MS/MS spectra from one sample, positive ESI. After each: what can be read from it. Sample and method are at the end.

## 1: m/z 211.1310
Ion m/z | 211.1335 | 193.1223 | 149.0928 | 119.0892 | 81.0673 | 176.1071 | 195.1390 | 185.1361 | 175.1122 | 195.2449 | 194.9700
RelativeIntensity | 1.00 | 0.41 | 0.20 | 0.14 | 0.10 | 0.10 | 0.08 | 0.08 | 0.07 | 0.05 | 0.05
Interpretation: The ion is C12H19O3+. This scan alone may not settle the call. RT = 3.1 min

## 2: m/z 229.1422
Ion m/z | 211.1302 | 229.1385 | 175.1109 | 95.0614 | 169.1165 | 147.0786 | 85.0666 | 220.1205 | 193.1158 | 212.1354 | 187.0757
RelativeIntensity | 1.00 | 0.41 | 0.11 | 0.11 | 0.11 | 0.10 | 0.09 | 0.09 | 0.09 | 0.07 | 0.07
annotation | C12H19O3+ (H2O lost) | - | C12H15O+ (3 H2O lost) | - | - | C10H11O+ (C2H10O3 lost) | - | - | - | - | -
Interpretation: Best ion formula, uncertain: C12H21O4+. Another ion of the same compound would help confirm this. (p = 0.78). RT = 3.1 min

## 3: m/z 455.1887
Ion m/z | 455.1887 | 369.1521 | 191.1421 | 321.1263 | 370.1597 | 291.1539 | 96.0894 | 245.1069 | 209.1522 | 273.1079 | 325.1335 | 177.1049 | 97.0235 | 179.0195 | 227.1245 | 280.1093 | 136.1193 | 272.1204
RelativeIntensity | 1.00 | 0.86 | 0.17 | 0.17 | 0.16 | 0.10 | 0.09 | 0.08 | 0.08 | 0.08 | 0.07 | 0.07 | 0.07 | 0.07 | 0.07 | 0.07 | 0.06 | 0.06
annotation | precursor | - | C13H19O+ | - | - | C15H24NaO4+ | - | - | - | C14H18NaO4+ | - | - | - | C5H7O7+ | C10H20NaO4+ | - | - | -
Interpretation: Ion C20H32NaO10+, likely [M+Na]+ of C20H32O10; structure open. This scan alone may not settle the call. (p = 0.76). RT = 3.1 min

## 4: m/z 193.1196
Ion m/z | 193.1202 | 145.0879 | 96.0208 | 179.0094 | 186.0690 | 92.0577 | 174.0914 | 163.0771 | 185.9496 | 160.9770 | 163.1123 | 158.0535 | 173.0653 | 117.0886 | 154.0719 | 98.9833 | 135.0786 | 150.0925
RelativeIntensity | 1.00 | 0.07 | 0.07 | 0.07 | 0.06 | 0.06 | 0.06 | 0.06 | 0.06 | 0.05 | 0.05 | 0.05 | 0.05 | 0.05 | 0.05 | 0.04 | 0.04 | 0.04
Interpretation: The ion is C10H18NaO2+. Another ion of the same compound would help confirm this. RT = 3.2 min

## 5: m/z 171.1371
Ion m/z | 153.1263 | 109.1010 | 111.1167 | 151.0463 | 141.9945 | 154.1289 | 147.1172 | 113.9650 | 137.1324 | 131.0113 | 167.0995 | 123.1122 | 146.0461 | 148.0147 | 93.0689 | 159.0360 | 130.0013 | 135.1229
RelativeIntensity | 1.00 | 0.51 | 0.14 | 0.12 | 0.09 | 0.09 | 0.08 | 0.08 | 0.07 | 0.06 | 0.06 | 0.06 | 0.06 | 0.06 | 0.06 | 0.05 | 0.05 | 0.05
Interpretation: Ranked ion formulas (unconfirmed): C10H19O2+ (score 0.90, explains 42%). The first would be C10H18O2 as [M+H]+. If C10H19O2+: fragments: 153.1263 C10H17O+, 111.1167 C8H15+, 109.1010 C8H13+, 93.0689 C7H9+. Precursor loses H2O to 153.1263, C2H4O2 to 111.1167. RT = 3.2 min

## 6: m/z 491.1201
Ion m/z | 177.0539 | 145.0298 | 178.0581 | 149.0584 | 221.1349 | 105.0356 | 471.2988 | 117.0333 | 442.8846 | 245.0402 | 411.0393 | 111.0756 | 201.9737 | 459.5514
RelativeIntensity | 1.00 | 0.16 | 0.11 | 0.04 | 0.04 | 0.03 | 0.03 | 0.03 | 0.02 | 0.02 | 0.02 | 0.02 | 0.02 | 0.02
annotation | C10H9O3+ | - | - | - | - | - | - | - | - | - | - | - | - | -
Interpretation: Best ion formula, uncertain: C23H23O12+. This scan alone may not settle the call. (p = 0.79). RT = 3.3 min

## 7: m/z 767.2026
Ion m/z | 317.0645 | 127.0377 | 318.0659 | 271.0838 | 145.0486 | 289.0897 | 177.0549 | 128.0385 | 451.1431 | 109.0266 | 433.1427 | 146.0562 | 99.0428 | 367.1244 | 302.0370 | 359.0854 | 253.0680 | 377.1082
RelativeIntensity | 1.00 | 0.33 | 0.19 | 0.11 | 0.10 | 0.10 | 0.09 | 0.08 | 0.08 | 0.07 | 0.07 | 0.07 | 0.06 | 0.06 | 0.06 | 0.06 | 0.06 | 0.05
annotation | C16H13O7+ | C6H7O3+ | - | - | C6H9O4+ | C12H17O8+ | C10H9O3+ | - | C18H27O13+ | C6H5O2+ | - | - | C5H7O2+ | C14H23O11+ | - | - | C12H13O6+ | C15H21O11+
Interpretation: Ion C34H39O20+, likely [M+H]+ of C34H38O20; structure open. (p = 0.79). RT = 3.3 min.
Candidates for C34H38O20 [M+H]+, with the chance of each: COc1cc(-c2oc3cc(O)cc(O)c3c(=O)c2OC2OC(COC(=O)CC(C)(O)CC(=O)O)C(O)C(O)C2OC2OC(C)C(=O)C(O)C2O)ccc1O (in silico), p=0.11; other, p=0.89

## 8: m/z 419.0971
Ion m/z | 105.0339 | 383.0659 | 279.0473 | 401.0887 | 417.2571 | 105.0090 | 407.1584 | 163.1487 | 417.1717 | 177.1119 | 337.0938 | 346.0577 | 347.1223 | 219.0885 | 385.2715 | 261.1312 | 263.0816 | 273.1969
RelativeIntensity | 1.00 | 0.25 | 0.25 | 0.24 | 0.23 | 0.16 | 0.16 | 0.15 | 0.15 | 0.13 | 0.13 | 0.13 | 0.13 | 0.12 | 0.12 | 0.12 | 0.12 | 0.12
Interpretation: The ion is C20H19O10+. This scan alone may not settle the call. Much of the strong signal is not assigned to this ion. RT = 3.3 min

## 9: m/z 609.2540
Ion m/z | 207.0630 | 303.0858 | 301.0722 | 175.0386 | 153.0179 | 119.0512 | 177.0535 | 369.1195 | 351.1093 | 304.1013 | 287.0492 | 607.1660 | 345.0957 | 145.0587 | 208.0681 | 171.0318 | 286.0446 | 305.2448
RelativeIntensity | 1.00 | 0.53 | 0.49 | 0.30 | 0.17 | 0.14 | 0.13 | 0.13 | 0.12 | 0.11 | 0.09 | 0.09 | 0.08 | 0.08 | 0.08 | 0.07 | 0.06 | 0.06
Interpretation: Unassigned. RT = 3.3 min

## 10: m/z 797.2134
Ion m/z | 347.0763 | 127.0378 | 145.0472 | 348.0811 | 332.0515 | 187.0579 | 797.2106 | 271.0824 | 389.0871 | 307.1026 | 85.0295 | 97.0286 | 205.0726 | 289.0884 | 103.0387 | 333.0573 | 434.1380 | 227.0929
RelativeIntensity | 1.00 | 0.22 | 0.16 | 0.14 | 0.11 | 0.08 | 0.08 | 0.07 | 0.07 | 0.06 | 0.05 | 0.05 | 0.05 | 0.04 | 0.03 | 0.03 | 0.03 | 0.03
annotation | C17H15O8+ | C6H7O3+ | - | - | - | C8H11O5+ | precursor | C12H15O7+ | C19H17O9+ | C12H19O9+ | C4H5O2+ | C5H5O2+ | - | - | - | - | - | -
Interpretation: Ion C35H41O21+, likely [M+H]+ of C35H40O21; structure open. (p = 0.87). RT = 3.3 min

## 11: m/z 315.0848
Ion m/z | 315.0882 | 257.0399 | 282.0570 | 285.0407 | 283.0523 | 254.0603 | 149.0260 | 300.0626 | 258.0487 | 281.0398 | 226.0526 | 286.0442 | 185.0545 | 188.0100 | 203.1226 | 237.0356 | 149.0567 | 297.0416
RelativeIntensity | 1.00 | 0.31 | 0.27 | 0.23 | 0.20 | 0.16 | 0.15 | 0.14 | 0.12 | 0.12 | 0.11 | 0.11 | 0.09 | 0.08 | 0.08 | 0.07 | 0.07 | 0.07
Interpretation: Ion C17H15O6+, likely [M+H]+ of C17H14O6; structure open. RT = 3.4 min

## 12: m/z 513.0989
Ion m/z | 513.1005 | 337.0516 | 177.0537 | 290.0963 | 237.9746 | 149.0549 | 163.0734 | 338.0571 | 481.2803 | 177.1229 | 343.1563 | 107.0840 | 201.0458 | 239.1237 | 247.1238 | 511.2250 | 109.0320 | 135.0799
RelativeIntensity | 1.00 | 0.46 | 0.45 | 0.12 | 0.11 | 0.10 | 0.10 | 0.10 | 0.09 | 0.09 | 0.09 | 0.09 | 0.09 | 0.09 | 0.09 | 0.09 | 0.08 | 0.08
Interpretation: Best ion formula, uncertain: C23H22NaO12+. RT = 3.4 min

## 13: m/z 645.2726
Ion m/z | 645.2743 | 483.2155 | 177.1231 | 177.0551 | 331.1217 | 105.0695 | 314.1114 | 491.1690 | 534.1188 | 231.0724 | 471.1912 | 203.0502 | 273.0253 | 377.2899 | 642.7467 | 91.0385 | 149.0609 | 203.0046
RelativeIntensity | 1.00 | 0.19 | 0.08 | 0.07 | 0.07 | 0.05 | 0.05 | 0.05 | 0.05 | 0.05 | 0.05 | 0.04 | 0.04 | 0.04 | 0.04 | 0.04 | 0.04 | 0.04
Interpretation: Precursor loses C6H10O5 to 483.2155. RT = 3.4 min

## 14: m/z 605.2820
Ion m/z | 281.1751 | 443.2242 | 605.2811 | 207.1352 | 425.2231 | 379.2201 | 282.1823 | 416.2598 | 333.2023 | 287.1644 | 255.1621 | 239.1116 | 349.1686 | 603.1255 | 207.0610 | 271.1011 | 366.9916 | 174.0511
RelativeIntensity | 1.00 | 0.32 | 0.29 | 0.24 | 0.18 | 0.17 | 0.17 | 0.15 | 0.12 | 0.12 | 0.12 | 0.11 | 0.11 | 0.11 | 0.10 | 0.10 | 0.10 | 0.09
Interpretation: Precursor loses C6H10O5 to 443.2242, C12H20O10 to 281.1751. RT = 3.4 min

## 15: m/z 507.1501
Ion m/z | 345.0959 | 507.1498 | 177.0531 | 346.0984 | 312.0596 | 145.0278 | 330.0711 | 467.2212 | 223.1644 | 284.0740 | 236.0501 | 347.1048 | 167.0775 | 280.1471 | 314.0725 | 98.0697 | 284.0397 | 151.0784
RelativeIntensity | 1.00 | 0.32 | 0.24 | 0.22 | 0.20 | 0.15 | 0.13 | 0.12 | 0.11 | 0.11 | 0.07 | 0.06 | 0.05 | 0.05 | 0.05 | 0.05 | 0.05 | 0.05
annotation | C18H17O7+ | precursor | C10H9O3+ | - | - | C9H5O2+ | - | - | - | - | - | - | - | - | - | - | - | -
Interpretation: Best ion formula, uncertain: C24H27O12+. Class: Flavonoids. (p = 0.70). RT = 3.5 min

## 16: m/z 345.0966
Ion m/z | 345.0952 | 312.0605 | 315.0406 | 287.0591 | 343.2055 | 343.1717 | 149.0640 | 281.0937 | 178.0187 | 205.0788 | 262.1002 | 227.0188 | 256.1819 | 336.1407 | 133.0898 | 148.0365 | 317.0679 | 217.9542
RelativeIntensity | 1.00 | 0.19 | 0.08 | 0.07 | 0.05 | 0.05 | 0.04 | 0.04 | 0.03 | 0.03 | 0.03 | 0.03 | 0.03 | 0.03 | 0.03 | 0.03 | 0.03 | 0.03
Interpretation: Best ion formula, uncertain: C18H17O7+. RT = 3.5 min

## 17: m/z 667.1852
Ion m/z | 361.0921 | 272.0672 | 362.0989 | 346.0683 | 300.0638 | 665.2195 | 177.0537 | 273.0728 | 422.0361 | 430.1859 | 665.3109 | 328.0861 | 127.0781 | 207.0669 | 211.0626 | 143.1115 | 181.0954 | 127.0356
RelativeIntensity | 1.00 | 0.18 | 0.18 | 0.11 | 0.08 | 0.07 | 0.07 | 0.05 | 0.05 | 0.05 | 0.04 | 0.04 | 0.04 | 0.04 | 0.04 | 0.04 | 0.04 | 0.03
annotation | C18H17O8+ | - | - | - | - | - | C10H9O3+ | - | - | - | - | - | - | - | - | - | - | -
Interpretation: Best ion formula, uncertain: C30H35O17+. (p = 0.83). RT = 3.5 min.
Candidates for C30H34O17 [M+H]+, with the chance of each: Sudachiin C, COc1cc(-c2cc(=O)c3c(O)c(OC)c(OC4OC(COC(=O)CC(C)(O)COC=O)C(O)C(O)C4O)c(OC)c3o2)ccc1O, p=0.09; COc1cc(-c2cc(=O)c3c(O)c(OC)c(OC(=O)CC(C)(O)CC(=O)O)c(OC)c3o2)ccc1OC1OC(CO)C(O)C(O)C1O, p=0.05; Sudachiin B, COc1cc(-c2cc(=O)c3c(O)c(OC)c(O)c(OC)c3o2)ccc1OC1OC(COC(=O)CC(C)(O)COC=O)C(O)C(O)C1O, p=0.04; other, p=0.82

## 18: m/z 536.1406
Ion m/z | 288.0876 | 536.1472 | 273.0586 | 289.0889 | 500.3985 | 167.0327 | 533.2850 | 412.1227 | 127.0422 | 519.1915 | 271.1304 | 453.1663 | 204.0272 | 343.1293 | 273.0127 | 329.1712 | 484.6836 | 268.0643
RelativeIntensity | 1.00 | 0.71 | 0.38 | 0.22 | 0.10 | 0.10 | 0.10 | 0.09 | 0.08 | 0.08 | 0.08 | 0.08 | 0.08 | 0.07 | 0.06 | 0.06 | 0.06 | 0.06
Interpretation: Ranked ion formulas (unconfirmed): C24H26NO13+ (score 0.34, explains 71%). RT = 3.6 min

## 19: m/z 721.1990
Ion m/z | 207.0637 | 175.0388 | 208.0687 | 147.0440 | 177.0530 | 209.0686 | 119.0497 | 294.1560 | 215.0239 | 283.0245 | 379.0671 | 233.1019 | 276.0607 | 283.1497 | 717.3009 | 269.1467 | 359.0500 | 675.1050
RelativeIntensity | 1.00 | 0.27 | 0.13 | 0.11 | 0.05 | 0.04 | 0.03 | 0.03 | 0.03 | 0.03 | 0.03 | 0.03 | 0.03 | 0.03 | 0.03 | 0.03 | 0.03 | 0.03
annotation | C11H11O4+ | C10H7O3+ | - | C9H7O2+ | C10H9O3+ | - | - | - | - | - | - | - | - | - | - | - | - | -
Interpretation: Best ion formula, uncertain: C33H37O18+. (p = 0.67). RT = 3.6 min

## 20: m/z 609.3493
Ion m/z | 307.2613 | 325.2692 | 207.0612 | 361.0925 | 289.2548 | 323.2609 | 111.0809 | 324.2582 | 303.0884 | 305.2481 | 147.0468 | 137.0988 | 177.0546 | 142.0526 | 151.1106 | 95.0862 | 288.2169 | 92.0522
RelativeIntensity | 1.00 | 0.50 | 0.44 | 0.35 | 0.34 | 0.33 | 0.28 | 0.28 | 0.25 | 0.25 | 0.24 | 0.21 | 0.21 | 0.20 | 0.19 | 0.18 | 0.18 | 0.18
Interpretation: Unassigned. RT = 3.6 min

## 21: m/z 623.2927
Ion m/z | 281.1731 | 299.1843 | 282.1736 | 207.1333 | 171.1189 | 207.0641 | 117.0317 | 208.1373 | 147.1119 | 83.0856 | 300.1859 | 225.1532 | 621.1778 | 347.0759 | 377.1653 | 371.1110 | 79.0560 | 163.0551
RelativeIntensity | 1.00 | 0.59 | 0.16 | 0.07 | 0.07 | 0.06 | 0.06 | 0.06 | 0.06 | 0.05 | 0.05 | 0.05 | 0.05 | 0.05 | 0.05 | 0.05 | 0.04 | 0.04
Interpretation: Precursor loses C12H20O10 to 299.1843. RT = 3.6 min

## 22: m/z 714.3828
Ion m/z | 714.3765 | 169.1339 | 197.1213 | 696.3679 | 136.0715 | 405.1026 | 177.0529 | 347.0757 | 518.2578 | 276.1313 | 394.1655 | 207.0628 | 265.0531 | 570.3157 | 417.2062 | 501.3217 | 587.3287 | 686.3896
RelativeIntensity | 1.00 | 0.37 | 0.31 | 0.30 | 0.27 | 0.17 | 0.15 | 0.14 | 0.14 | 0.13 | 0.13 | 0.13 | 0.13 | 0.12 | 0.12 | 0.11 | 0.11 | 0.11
annotation | precursor | C9H17N2O+ | - | C35H50N7O8+ (H2O lost) | C3H10N3O3+ | C17H17N4O8+ | - | - | - | - | - | - | - | - | - | - | - | C34H52N7O8+ (CO lost)
Interpretation: Ion C35H52N7O9+, likely [M+H]+ of C35H51N7O9; structure open. Class: Carboxylic acids and derivatives. This scan alone may not settle the call. (p = 0.92). RT = 3.6 min.
Candidates for C35H51N7O9 [M+H]+, with the chance of each: CC(C)C1NC(=O)C2CCCN2C(=O)C(C(C)C)NC(=O)C2CCCN2C(=O)C(C(C)O)NC(=O)CNC(=O)C(Cc2ccc(O)cc2)NC1=O (in silico), p=0.19; other, p=0.81

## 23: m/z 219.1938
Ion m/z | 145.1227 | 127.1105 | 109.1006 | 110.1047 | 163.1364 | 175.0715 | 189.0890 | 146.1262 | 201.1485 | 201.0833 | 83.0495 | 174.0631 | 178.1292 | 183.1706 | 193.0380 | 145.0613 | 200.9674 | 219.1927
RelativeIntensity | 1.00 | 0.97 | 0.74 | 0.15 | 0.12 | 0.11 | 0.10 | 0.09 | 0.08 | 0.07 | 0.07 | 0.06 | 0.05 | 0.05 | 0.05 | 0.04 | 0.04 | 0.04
annotation | C8H17O2+ (C4H10O lost) | - | C8H13+ | - | - | - | - | - | - | - | C5H7O+ | - | - | - | - | - | - | precursor
Interpretation: Best ion formula, uncertain: C12H27O3+. (p = 0.50). RT = 3.7 min

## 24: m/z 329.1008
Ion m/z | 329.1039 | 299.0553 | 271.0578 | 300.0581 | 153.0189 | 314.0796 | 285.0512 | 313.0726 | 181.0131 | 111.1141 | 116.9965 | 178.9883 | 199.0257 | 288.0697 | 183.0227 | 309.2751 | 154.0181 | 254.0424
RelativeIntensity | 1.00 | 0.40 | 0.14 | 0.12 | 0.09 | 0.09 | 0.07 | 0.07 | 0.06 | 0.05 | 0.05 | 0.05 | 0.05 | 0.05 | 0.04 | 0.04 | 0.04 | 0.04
annotation | precursor | C16H11O6+ (C2H6 lost) | C15H11O5+ (C3H6O lost) | - | C7H5O4+ | - | - | C17H13O6+ (CH4 lost) | C8H5O5+ | - | - | - | - | - | - | - | - | -
Interpretation: Ion C18H17O6+, likely [M+H]+ of C18H16O6; structure open. Class: Flavonoids. This scan alone may not settle the call. (p = 0.84). RT = 3.7 min.
Candidates for C18H16O6 [M+H]+, with the chance of each: 4'-Hydroxy-5,6,7-trimethoxyflavone, COc1cc2oc(-c3ccc(O)cc3)cc(=O)c2c(OC)c1OC, p=0.06; 5-Hydroxy-7,8,4'-trimethoxyflavone, COc1ccc(-c2cc(=O)c3c(O)cc(OC)c(OC)c3o2)cc1, p=0.05; other, p=0.89

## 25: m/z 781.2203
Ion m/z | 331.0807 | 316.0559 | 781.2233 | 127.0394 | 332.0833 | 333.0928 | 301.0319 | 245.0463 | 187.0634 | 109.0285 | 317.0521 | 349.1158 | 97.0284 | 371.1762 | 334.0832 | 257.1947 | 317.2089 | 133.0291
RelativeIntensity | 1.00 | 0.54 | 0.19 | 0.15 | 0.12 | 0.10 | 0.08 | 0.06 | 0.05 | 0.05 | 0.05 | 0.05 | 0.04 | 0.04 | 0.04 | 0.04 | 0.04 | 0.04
annotation | C17H15O7+ | - | precursor | C6H7O3+ | - | - | C15H9O7+ | - | - | C6H5O2+ | C12H13O10+ | - | C5H5O2+ | C29H23+ | - | - | - | -
Interpretation: Best ion formula, uncertain: C35H41O20+. (p = 0.82). RT = 3.7 min

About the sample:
Species: Citrus sinensis
MS platform: maXis 4G
Sample: extract: ethanol (100%); material: leaf
Dataset: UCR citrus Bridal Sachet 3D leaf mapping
Tags: citrus, orange, HLB, greening, leaf
Repository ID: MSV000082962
